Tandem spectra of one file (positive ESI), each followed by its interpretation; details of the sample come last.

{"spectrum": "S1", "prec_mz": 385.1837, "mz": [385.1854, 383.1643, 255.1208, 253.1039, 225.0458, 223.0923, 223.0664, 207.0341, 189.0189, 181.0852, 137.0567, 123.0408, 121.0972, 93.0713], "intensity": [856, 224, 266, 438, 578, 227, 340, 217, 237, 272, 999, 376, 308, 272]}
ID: Tentative composition C19H29O8+. A better scan would help confirm this. Some main peaks are unassigned, so the spectrum may be mixed. Retention time: 8.1 min.

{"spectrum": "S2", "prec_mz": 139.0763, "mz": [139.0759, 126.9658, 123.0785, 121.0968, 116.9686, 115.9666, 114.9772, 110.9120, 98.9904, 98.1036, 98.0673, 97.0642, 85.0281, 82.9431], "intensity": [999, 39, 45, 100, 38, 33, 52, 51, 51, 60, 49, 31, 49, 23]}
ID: The ion is C8H11O2+. A better scan would help confirm this. Retention time: 9.0 min.

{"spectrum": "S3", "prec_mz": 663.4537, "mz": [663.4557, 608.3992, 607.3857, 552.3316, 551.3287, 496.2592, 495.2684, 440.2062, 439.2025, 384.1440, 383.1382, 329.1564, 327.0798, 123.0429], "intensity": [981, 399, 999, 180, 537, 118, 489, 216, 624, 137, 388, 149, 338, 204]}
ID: The ion is C42H64O4P+. Retention time: 8.5 min.

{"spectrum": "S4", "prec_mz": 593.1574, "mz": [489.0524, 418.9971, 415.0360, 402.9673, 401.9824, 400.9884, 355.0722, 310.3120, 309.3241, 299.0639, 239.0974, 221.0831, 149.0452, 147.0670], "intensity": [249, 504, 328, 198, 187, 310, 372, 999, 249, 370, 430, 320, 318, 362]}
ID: Likely siloxane background ion. A better scan would help confirm this. Estimated probability 0.93. Retention time: 8.3 min.

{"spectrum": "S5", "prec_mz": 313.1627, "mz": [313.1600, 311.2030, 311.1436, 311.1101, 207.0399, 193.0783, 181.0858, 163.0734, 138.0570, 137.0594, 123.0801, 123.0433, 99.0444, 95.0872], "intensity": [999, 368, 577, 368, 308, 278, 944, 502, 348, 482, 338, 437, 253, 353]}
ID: No confident formula. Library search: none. Retention time: 8.9 min.

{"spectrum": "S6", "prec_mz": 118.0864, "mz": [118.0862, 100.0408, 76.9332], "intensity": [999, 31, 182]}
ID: The ion is C5H12NO2+. A better scan would help confirm this. Retention time: 8.6 min.

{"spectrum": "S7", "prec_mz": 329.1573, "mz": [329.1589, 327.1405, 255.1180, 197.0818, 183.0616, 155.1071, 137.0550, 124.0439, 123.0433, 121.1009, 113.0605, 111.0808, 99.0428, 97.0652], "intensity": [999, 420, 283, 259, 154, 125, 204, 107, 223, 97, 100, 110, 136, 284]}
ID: Tentative composition C14H26NaO7+. Another ion of the same compound would help confirm this. Retention time: 8.6 min.

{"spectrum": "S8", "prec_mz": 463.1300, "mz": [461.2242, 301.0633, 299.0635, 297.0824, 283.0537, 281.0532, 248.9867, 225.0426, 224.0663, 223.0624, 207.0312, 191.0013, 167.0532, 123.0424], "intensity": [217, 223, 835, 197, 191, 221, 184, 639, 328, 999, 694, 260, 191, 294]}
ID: No confident formula. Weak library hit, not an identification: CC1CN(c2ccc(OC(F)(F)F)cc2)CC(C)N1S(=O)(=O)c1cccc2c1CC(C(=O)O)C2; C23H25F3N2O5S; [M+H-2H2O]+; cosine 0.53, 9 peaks. Retention time: 8.4 min.

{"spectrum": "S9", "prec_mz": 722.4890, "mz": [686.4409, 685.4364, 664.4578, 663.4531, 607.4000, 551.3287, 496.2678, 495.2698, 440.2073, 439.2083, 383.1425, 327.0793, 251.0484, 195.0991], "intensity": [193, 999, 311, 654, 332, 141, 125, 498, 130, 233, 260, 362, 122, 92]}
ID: Tentative composition C44H69NO5P+. Retention time: 8.6 min.

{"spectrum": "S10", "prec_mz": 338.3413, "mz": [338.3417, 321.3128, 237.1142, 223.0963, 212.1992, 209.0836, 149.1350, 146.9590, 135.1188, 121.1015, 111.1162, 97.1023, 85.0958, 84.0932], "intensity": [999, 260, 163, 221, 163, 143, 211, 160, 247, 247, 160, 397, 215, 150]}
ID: The ion is C22H44NO+. A better scan would help confirm this. Retention time: 7.9 min.

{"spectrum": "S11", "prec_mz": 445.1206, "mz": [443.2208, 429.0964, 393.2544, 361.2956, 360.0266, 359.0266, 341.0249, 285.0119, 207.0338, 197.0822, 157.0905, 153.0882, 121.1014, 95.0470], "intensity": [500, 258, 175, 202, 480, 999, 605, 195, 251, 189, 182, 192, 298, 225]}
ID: Tentative composition C23H20F3N2O2S+. Another ion of the same compound would help confirm this. Retention time: 8.3 min.

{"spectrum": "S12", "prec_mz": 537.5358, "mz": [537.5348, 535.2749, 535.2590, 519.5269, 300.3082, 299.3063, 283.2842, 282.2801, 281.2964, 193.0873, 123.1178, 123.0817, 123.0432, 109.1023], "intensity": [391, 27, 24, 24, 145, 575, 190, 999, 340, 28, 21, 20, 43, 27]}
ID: [M+H]+ of C34H68N2O2; a weak lead is N-[2-(hexadecanoylamino)ethyl]hexadecanamide, CCCCCCCCCCCCCCCC(=O)NCCNC(=O)CCCCCCCCCCCCCCC or something close to it. Class: Fatty Acyls. Estimated probability 0.66. Retention time: 8.2 min.
Assigned peaks: 281.2964: C18H37N2+; 282.2801: C18H36NO+; 299.3063: C18H39N2O+; 537.5348: C34H69N2O2+ precursor
Ranked candidates for C34H68N2O2 [M+H]+: N-[2-(hexadecanoylamino)ethyl]hexadecanamide, CCCCCCCCCCCCCCCC(=O)NCCNC(=O)CCCCCCCCCCCCCCC, p=0.66; other, p=0.34

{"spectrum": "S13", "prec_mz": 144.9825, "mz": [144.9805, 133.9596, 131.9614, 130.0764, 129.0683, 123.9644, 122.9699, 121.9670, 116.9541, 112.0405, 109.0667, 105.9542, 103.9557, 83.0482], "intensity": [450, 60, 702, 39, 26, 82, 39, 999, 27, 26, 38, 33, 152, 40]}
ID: Likely inorganic or metal-containing ion. Estimated probability 0.80. Retention time: 8.9 min.

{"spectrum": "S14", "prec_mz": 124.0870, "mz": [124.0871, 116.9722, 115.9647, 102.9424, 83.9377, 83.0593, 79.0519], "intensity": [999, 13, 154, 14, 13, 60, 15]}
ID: The ion is C6H10N3+. A better scan would help confirm this. Retention time: 8.3 min.

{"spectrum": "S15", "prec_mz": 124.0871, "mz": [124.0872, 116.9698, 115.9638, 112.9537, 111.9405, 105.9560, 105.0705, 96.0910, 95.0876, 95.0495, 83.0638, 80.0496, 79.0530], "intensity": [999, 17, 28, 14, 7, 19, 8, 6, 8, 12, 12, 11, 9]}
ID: Tentative composition C6H10N3+. Retention time: 8.9 min.

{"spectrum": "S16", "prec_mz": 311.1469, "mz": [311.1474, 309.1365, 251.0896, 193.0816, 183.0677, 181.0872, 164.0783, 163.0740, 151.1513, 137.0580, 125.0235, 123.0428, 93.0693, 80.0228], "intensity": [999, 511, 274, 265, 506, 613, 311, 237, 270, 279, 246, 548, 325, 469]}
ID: Low-mass fragments fit 93.0693 C7H9+. No confident formula. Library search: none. Retention time: 8.0 min.

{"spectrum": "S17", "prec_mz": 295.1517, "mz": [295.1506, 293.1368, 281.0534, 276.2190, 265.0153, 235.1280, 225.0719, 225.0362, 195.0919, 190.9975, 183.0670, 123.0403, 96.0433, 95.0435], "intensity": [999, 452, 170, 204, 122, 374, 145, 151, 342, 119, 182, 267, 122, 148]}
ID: No confident formula. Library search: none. Retention time: 7.9 min.

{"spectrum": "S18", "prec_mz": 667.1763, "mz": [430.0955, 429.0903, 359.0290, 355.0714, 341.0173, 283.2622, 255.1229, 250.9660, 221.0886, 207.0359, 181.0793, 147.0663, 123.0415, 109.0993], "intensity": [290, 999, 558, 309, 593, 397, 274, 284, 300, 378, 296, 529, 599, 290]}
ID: Likely siloxane background ion. A better scan would help confirm this. Estimated probability 0.93. Retention time: 8.3 min.

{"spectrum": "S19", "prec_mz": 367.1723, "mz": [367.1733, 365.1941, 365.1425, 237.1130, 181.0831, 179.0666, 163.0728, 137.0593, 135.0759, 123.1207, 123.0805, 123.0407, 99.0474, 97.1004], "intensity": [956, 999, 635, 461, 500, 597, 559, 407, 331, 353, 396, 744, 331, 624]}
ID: Tentative composition C19H23N6S+. A better scan would help confirm this. Retention time: 8.9 min.

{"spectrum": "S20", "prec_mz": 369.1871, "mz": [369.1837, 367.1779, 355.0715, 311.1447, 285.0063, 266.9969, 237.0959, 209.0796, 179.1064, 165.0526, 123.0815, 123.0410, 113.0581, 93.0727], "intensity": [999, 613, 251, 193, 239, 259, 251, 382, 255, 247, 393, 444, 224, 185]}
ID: Low-mass fragments fit 123.0815 C8H11O+. No confident formula. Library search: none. Retention time: 8.8 min.

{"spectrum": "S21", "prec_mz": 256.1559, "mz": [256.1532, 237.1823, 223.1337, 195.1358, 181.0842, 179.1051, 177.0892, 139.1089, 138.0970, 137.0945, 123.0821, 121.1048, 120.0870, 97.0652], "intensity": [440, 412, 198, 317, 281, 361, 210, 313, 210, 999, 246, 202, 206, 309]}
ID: Tentative composition C13H22NO4+. A better scan would help confirm this. Some main peaks are unassigned, so the spectrum may be mixed. Retention time: 8.7 min.

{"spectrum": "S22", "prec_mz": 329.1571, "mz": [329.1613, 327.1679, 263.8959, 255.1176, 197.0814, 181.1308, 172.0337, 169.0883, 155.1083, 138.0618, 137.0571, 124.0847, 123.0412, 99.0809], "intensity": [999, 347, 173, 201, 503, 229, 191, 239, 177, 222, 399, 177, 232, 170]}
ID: Low-mass fragments fit 99.0809 C6H11O+. No confident formula. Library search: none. Retention time: 8.0 min.

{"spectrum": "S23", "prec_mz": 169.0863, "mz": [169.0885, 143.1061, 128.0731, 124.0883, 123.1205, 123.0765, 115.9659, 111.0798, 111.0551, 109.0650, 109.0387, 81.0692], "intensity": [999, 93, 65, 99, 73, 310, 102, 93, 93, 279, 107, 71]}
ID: Precursor loses C2H4O2 to 109.0650. Low-mass fragments fit 111.0551 C5H7N2O+, 81.0692 C6H9+. No confident formula. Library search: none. Retention time: 8.7 min.

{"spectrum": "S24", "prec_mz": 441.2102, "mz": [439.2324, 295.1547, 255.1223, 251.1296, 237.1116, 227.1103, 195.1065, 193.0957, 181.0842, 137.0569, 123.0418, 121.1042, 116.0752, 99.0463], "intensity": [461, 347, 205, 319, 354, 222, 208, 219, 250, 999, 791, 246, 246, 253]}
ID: No confident formula. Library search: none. Retention time: 9.0 min.

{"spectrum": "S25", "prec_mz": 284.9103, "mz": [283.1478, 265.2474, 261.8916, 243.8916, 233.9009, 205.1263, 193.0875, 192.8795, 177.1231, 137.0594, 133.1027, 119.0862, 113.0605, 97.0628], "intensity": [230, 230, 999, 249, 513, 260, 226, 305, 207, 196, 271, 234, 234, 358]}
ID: No confident formula. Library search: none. Retention time: 8.6 min.

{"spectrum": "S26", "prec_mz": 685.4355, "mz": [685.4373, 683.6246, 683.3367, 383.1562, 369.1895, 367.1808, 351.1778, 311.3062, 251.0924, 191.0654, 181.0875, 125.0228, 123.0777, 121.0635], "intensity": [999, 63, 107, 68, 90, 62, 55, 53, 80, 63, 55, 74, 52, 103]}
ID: The ion is C42H63NaO4P+. Another ion of the same compound would help confirm this. Retention time: 8.5 min.

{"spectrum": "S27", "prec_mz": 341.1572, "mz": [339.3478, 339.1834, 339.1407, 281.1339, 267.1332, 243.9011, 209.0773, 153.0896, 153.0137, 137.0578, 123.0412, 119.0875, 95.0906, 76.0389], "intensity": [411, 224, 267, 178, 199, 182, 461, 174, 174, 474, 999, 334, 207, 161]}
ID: Low-mass fragments fit 76.0389 C2H6NO2+. No confident formula. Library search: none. Retention time: 8.2 min.

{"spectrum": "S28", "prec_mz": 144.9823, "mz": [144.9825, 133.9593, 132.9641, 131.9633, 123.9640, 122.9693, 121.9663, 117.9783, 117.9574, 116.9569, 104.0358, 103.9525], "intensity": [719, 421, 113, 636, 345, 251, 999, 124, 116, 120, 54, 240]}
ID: Likely inorganic or metal-containing ion. Estimated probability 0.80. Retention time: 8.4 min.

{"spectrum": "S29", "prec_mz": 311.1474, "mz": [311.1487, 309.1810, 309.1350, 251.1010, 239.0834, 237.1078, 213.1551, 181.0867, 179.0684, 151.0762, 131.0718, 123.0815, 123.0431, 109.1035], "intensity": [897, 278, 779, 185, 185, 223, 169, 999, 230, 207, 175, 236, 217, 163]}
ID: Tentative composition C14H24NaO6+. A better scan would help confirm this. Retention time: 8.6 min.

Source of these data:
Species: Eggerthella lenta
Mass spectrometer: maXis
Preparation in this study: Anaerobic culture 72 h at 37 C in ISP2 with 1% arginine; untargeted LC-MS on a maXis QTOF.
Medium: ISP2 with 1% arginine
Time: 72 h
Strain: 28B
Method: maXis
Setting: anaerobic, 37 C
Dataset: UCSF E lenta cultures of 30 isolates
Repository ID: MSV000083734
